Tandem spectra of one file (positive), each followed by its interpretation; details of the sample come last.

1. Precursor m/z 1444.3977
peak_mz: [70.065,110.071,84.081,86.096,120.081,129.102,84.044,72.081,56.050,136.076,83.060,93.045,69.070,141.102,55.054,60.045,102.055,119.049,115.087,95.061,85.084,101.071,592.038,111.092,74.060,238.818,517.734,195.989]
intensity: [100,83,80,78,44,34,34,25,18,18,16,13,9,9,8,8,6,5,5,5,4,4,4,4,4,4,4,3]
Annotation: Small ions: 141.102 C7H13N2O+, 136.076 C8H10NO+, 129.102 C6H13N2O+, 120.081 C8H10N+, 110.071 C5H8N3+, 102.055 C4H8NO2+, 93.045 C5H5N2+, 86.096 C5H12N+, 84.081 C5H10N+, 84.044 C4H6NO+, 83.060 C4H7N2+, 72.081 C4H10N+, 70.065 C4H8N+, 69.070 C5H9+, 60.045 C2H6NO+, 56.050 C3H6N+, 55.054 C4H7+. No formula scored well. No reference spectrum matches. Retention 286 s.

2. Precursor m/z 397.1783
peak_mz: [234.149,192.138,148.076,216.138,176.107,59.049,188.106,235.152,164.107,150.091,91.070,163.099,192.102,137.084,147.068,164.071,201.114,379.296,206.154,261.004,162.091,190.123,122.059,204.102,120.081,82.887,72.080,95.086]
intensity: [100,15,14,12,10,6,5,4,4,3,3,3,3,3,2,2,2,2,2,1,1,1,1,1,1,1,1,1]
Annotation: Best ion formula, uncertain: C19H29N2O5S+. (p = 0.56). Retention 287 s.
Peak formulas, by exact mass: 59.049 C3H7O+ | 148.076 C9H10NO+ | 176.107 C11H14NO+ | 188.106 C12H14NO+ | 192.138 C12H18NO+ | 216.138 C14H18NO+ | 234.149 C14H20NO2+

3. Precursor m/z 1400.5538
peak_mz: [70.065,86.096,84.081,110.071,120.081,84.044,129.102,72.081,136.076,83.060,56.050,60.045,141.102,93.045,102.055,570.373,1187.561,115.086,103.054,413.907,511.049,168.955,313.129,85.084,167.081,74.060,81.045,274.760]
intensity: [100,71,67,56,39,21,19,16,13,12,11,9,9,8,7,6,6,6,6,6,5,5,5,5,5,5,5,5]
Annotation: Small ions: 141.102 C7H13N2O+, 136.076 C8H10NO+, 129.102 C6H13N2O+, 120.081 C8H10N+, 110.071 C5H8N3+, 103.054 C8H7+, 102.055 C4H8NO2+, 93.045 C5H5N2+, 86.096 C5H12N+, 84.081 C5H10N+, 84.044 C4H6NO+, 83.060 C4H7N2+, 72.081 C4H10N+, 70.065 C4H8N+, 60.045 C2H6NO+, 56.050 C3H6N+. No formula scored well. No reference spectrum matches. Retention 284 s.

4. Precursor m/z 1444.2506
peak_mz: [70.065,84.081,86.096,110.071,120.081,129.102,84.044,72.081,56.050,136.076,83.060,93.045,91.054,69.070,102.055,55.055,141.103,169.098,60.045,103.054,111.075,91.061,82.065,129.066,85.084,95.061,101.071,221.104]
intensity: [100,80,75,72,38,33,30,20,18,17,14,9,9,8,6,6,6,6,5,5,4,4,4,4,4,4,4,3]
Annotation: Small ions: 141.103 C7H13N2O+, 136.076 C8H10NO+, 129.102 C6H13N2O+, 120.081 C8H10N+, 110.071 C5H8N3+, 103.054 C8H7+, 102.055 C4H8NO2+, 93.045 C5H5N2+, 91.054 C7H7+, 86.096 C5H12N+, 84.081 C5H10N+, 84.044 C4H6NO+, 83.060 C4H7N2+, 72.081 C4H10N+, 70.065 C4H8N+, 69.070 C5H9+, 60.045 C2H6NO+, 56.050 C3H6N+, 55.055 C4H7+. No formula scored well. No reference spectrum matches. Retention 284 s.

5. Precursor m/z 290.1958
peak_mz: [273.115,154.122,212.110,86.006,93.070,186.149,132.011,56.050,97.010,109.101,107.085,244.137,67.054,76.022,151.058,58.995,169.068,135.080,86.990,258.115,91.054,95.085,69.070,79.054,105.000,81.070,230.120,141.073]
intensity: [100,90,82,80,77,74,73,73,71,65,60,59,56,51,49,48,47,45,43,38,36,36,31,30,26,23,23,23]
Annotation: The ion is C14H28NO5+. A better scan would help confirm this. Retention 286 s.

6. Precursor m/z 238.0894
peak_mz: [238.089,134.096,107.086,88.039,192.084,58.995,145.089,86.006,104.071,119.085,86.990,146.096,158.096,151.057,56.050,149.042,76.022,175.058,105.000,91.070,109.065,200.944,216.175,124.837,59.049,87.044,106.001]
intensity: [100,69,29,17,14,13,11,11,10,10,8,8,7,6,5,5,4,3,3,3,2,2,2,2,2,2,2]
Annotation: [M+H]+ of C12H15NO2S; a weak lead is 2-(3,4-dimethylphenyl)-1,3-thiazolidine-4-carboxylic acid, Cc1ccc(C2NC(C(=O)O)CS2)cc1C or something close to it. (p = 0.51). Retention 285 s.
Peak formulas, by exact mass: 56.050 C3H6N+ | 58.995 C2H3S+ | 76.022 C2H6NS+ | 86.006 C3H4NS+ | 86.990 C3H3OS+ | 88.039 C3H6NO2+ | 104.071 C4H10NO2+ | 107.086 C8H11+ | 119.085 C9H11+ | 134.096 C9H12N+ | 145.089 C10H11N+• | 146.096 C10H12N+ | 149.042 C9H9S+ | 151.057 C9H11S+ | 158.096 C11H12N+ | 175.058 C11H11S+ | 192.084 C11H14NS+ | 238.089 C12H16NO2S+ (precursor)
Candidates for C12H15NO2S [M+H]+, with the chance of each: 2-(3,5-dimethylphenyl)-1,3-thiazolidine-4-carboxylic acid, Cc1cc(C)cc(C2NC(C(=O)O)CS2)c1 (0.30) | 2-(3,4-dimethylphenyl)-1,3-thiazolidine-4-carboxylic acid, Cc1ccc(C2NC(C(=O)O)CS2)cc1C (0.27) | 2-(2,5-dimethylphenyl)-1,3-thiazolidine-4-carboxylic acid, Cc1ccc(C)c(C2NC(C(=O)O)CS2)c1 (0.03) | none of these (0.40)

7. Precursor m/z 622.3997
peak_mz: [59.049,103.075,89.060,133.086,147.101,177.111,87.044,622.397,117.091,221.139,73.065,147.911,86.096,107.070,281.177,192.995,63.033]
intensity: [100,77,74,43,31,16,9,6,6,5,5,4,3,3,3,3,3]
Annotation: Tentatively COCCOCCOCCOCCOCCOCCOCCOCCOCCOCCOCCOCCOCCO (C27H56O14, [M+NH4]+). Likely class: Organooxygen compounds. (p = 0.65). Retention 284 s.
Peak formulas, by exact mass: 59.049 C3H7O+ | 73.065 C4H9O+ | 87.044 C4H7O2+ | 89.060 C4H9O2+ | 103.075 C5H11O2+ | 117.091 C6H13O2+ | 133.086 C6H13O3+ | 147.101 C7H15O3+ | 177.111 C8H17O4+ | 221.139 C10H21O5+ | 622.397 C27H60NO14+ (precursor)
Candidates for C27H56O14 [M+NH4]+, with the chance of each: COCCOCCOCCOCCOCCOCCOCCOCCOCCOCCOCCOCCOCCO (0.65) | none of these (0.35)

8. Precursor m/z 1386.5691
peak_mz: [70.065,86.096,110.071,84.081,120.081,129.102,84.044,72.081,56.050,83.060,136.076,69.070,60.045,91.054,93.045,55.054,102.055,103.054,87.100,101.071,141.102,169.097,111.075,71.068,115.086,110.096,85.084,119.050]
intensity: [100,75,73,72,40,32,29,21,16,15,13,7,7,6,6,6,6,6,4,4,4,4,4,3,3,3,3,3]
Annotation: Small ions: 136.076 C8H10NO+, 129.102 C6H13N2O+, 120.081 C8H10N+, 110.071 C5H8N3+, 103.054 C8H7+, 102.055 C4H8NO2+, 93.045 C5H5N2+, 91.054 C7H7+, 86.096 C5H12N+, 84.081 C5H10N+, 84.044 C4H6NO+, 83.060 C4H7N2+, 72.081 C4H10N+, 70.065 C4H8N+, 69.070 C5H9+, 60.045 C2H6NO+, 56.050 C3H6N+, 55.054 C4H7+. No formula scored well. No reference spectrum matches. Retention 284 s.

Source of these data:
Source: Mus musculus
Mass spectrometer: Q Exactive
Study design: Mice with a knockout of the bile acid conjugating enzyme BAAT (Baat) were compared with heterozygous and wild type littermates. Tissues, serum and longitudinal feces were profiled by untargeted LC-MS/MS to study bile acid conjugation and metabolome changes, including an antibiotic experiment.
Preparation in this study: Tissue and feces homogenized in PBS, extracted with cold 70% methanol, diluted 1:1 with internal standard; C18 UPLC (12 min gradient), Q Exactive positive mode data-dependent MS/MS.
Genotype: Baat knockout
Extract: 70% methanol
Material: cecum
Study: BAAT knockout mouse metabolome
Tags: Mouse, bile acid, BAAT
